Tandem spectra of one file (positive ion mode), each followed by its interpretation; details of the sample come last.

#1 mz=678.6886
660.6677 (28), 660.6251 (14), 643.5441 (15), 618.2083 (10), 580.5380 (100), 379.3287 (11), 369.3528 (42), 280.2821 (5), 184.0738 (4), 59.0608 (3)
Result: Likely inorganic or metal-containing ion. A better scan would help confirm this. Estimated probability 0.75. Observed at 527 s.

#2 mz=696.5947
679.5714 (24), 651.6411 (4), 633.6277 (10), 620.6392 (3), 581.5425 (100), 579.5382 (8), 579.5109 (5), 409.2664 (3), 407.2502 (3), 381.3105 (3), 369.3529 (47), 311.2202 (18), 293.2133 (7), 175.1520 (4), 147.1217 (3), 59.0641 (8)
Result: Composition C45H78NO4+; not identified further. A better scan would help confirm this. Observed at 527 s.

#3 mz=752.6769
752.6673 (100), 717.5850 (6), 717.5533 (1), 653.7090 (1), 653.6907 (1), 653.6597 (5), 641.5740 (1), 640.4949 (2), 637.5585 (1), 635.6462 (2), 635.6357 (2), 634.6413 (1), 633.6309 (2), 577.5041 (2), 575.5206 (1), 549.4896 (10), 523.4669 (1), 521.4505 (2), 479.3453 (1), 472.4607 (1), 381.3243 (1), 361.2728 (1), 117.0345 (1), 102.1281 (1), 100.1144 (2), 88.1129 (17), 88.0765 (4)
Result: Fragments with one fitting formula: 88.1129 C5H14N+, 88.0765 C4H10NO+. Observed at 527 s.

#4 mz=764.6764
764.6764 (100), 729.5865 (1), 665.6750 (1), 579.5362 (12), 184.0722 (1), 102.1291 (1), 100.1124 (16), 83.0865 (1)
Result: Fragments with one fitting formula: 100.1124 C6H14N+, 83.0865 C6H11+. Observed at 528 s.

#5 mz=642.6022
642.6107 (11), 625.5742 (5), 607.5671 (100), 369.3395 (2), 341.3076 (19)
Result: Tentative composition C39H80NO5+. Observed at 529 s.
Peaks: 642.6107 precursor; 607.5671 C39H75O4+ loss of H2O + NH3; 341.3076 C21H41O3+

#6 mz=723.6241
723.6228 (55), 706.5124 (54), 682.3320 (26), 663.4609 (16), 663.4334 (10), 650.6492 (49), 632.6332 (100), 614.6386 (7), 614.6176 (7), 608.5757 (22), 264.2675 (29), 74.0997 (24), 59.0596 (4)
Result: Composition C43H83N2O6+; not identified further. Another ion of the same compound would help confirm this. Observed at 530 s.

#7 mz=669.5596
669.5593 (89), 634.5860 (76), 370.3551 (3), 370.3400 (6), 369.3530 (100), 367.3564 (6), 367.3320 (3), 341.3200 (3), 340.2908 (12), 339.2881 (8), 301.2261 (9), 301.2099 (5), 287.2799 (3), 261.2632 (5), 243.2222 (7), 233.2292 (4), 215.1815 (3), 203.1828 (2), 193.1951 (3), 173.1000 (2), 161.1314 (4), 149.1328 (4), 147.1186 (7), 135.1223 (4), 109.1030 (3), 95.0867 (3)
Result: Ion C47H73O2+, likely [M+H]+ of C47H72O2; structure open. A better scan would help confirm this. Estimated probability 0.72. Observed at 532 s.
Peaks: 669.5593 precursor; 369.3530 C27H45+; 367.3564 C24H47O2+; 149.1328 C11H17+
Ranked candidates for C47H72O2 [M+H]+: CC(C=CC1=C(C)CCCC1(C)C)=CC=CC(C)=CC(=O)OC1CCC2(C)C(=CCC3C2CCC2(C)C(C(C)CCCC(C)C)CCC32)C1: 0.18; CC(C=CC1=C(C)CCCC1(C)C)=CC=CC(C)=CC(=O)OC1CCC2(C)C(=CCC3C4CC(C(C)CCCC(C)C)CC4(C)CCC32)C1: 0.08; none of these: 0.74

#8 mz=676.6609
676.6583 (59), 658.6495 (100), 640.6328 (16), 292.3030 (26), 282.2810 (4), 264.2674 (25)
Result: A weak lead: Cer 44:2;O2, C44H85NO3, [M+H]+. A better scan would help confirm this. Estimated probability 0.89. Observed at 532 s.
Peaks: 676.6583 precursor; 658.6495 C44H84NO2+ loss of H2O

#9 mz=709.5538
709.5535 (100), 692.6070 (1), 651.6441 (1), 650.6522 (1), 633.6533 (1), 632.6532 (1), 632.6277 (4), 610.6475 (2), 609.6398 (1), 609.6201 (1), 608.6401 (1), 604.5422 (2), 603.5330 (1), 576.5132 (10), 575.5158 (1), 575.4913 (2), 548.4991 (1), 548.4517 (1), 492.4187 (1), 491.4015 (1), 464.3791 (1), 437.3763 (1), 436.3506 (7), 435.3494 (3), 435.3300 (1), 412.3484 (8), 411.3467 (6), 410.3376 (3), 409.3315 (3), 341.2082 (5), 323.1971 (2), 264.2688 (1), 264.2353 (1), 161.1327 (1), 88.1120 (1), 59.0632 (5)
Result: Tentative composition C47H74NaO3+. Another ion of the same compound would help confirm this. Observed at 532 s.

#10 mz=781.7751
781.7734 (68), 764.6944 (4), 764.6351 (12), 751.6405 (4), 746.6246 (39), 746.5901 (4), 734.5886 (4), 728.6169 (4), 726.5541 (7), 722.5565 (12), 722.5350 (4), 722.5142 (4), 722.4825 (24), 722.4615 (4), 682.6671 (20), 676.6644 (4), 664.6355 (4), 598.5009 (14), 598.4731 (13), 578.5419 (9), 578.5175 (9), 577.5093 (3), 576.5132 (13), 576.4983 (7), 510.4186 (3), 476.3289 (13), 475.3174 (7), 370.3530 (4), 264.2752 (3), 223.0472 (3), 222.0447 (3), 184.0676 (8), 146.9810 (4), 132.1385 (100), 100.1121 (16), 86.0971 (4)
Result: Fragments with one fitting formula: 132.1385 C7H18NO+, 100.1121 C6H14N+. Observed at 533 s.

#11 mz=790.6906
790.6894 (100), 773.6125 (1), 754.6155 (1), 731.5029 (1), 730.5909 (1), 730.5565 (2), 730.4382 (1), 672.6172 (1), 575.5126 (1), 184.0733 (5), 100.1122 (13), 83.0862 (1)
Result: Fragments with one fitting formula: 100.1122 C6H14N+, 83.0862 C6H11+. Observed at 533 s.

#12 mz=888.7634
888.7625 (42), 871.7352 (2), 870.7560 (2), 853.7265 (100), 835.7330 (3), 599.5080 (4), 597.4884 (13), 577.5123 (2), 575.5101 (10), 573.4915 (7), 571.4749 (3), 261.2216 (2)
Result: Ion C55H102NO7+, likely [M+NH4]+ of C55H98O7; structure open. Estimated probability 0.98. Observed at 534 s.
Peaks: 888.7625 precursor; 853.7265 C55H97O6+ loss of H2O + NH3; 599.5080 C39H67O4+; 573.4915 C37H65O4+

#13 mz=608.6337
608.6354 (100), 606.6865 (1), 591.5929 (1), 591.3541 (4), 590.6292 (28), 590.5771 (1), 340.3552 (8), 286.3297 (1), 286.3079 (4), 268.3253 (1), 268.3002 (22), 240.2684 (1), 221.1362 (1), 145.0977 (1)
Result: Tentative composition C40H82NO2+. A better scan would help confirm this. Observed at 534 s.

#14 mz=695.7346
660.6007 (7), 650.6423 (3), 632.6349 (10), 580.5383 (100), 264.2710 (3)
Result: Likely inorganic or metal-containing ion. Estimated probability 0.80. Observed at 535 s.

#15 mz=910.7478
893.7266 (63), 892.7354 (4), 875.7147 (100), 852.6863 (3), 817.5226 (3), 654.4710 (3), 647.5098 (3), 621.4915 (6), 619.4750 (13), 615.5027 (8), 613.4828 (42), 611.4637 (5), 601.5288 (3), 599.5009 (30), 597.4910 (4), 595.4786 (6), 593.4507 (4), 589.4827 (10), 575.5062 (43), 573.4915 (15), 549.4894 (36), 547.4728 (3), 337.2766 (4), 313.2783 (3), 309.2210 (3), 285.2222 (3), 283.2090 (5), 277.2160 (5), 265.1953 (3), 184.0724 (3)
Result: Ion C57H100NO7+, likely [M+NH4]+ of C57H96O7; structure open. Estimated probability 0.94. Observed at 536 s.
Peaks: 893.7266 C57H97O7+ loss of NH3; 875.7147 C57H95O6+ loss of H2O + NH3; 621.4915 C41H65O4+; 615.5027 C39H67O5+; 613.4828 C39H65O5+; 589.4827 C37H65O5+; 575.5062 C37H67O4+; 549.4894 C35H65O4+; 277.2160 C18H29O2+

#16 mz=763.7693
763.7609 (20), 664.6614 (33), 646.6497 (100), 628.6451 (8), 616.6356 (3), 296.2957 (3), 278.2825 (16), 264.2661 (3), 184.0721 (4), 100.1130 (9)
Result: Ion C49H99N2O3+, likely [M+NH4]+ of C49H95NO3; structure open. Estimated probability 0.75. Observed at 540 s.
Peaks: 763.7609 precursor; 664.6614 C43H86NO3+ loss of C6H13N; 646.6497 C43H84NO2+; 100.1130 C6H14N+

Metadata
Sample metadata: run type: pooled QC; method: reversed-phase LC-MS, positive mode, QTOF
Dataset: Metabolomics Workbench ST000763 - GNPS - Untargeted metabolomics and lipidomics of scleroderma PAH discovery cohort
